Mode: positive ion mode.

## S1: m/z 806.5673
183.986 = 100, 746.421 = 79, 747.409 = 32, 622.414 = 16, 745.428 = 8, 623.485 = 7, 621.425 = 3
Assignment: The ion is C46H81NO8P+. This scan alone may not settle the call. Some main peaks are unassigned, so the spectrum may be mixed. Eluted at 17.8 min.

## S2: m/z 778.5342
595.469 = 100, 146.982 = 74 C2H5NaO4P+, 573.487 = 33, 719.462 = 19 C39H69NaO8P+, 184.073 = 14, 463.222 = 5 C23H37NaO6P+, 778.536 = 5 precursor, 313.273 = 4 C19H37O3+, 441.239 = 2
Assignment: Best ion formula, uncertain: C42H78NNaO8P+. Estimated probability 0.51. Eluted at 17.9 min.

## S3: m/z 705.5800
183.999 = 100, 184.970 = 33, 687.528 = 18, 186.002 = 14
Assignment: Best ion formula, uncertain: C40H82O7P+. This scan alone may not settle the call. Eluted at 18.2 min.

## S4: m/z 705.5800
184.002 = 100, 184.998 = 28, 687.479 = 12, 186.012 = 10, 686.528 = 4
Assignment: Best ion formula, uncertain: C40H82O7P+. This scan alone may not settle the call. Eluted at 18.3 min.

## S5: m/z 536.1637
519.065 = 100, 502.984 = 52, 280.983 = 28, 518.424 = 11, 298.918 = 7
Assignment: Reads as siloxane background ion. This scan alone may not settle the call. Estimated probability 0.93. Eluted at 18.4 min.

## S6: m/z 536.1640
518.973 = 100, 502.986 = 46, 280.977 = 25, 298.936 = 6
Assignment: Reads as siloxane background ion. This scan alone may not settle the call. Estimated probability 0.93. Eluted at 18.6 min.

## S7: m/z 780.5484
146.982 = 100 C2H5NaO4P+, 597.486 = 98, 575.504 = 50 C37H67O4+, 721.478 = 34 C39H71NaO8P+, 780.553 = 15 precursor, 465.236 = 6 C23H39NaO6P+, 184.074 = 5, 234.211 = 3, 176.860 = 3, 357.914 = 3
Assignment: Likely formula C42H80NO8P ([M+Na]+, ion C42H80NNaO8P+). Estimated probability 0.82. Eluted at 19.0 min.

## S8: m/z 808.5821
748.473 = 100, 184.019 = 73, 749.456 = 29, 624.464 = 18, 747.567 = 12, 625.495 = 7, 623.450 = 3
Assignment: The ion is C46H83NO8P+. This scan alone may not settle the call. Some main peaks are unassigned, so the spectrum may be mixed. Eluted at 19.1 min.

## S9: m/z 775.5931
146.982 = 100, 592.529 = 65 C37H70NO4+, 570.548 = 53, 716.522 = 19 C39H75NO8P+, 775.595 = 6 precursor, 474.297 = 6 C24H45NO6P+, 184.073 = 6 C5H15NO4P+, 272.296 = 3, 225.221 = 2, 427.222 = 2
Assignment: Best ion formula, uncertain: C42H84N2O8P+. This scan alone may not settle the call. Estimated probability 0.79. Eluted at 19.4 min.

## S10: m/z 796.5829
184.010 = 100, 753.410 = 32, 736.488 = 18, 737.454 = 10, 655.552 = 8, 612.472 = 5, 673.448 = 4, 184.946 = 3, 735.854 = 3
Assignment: Best ion formula, uncertain: C45H83NO8P+. This scan alone may not settle the call. Eluted at 19.8 min.

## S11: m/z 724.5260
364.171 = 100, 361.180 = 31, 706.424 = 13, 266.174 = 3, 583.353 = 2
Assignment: Best ion formula, uncertain: C41H75NO7P+. This scan alone may not settle the call. Eluted at 20.2 min.

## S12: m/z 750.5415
390.200 = 100, 361.190 = 25, 732.519 = 14, 364.184 = 13, 387.228 = 6 C20H36O5P+, 609.404 = 4
Assignment: Likely the lipid PE 38:4 (C43H78NO8P, [M+H-H2O]+). This scan alone may not settle the call. Estimated probability 0.75. Eluted at 20.3 min.

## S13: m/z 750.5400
392.249 = 100, 359.215 = 28, 184.023 = 17, 732.470 = 15, 390.231 = 12 C23H35O3P+•, 626.478 = 5, 364.249 = 5 C21H34NO4+, 184.994 = 4, 361.221 = 3, 294.253 = 3
Assignment: Best ion formula, uncertain: C43H77NO7P+. Class: Glycerophospholipids. This scan alone may not settle the call. Estimated probability 0.81. Eluted at 20.7 min.

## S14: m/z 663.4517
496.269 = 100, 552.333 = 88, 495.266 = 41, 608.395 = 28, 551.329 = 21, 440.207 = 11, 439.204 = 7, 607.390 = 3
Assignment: Likely Tris(2,4-di-tert-butylphenyl)phosphate, CC(C)(C)c1ccc(OP(=O)(Oc2ccc(C(C)(C)C)cc2C(C)(C)C)Oc2ccc(C(C)(C)C)cc2C(C)(C)C)c(C(C)(C)C)c1 (C42H63O4P, [M+H]+). Eluted at 21.0 min.

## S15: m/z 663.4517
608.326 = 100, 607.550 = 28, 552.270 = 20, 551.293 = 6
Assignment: The ion is C42H64O4P+. This scan alone may not settle the call. Some main peaks are unassigned, so the spectrum may be mixed. Eluted at 21.0 min.

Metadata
Source: Homo sapiens
Instrument: LTQ Velos ETD
Preparation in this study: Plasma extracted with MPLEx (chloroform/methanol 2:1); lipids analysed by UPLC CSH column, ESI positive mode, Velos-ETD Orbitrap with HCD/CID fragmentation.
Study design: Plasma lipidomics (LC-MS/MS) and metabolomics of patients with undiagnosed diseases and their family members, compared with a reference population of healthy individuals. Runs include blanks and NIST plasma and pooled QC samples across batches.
Material: blood plasma
Clinical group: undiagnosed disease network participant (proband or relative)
Method: LC-MS/MS lipidomics, positive mode
Data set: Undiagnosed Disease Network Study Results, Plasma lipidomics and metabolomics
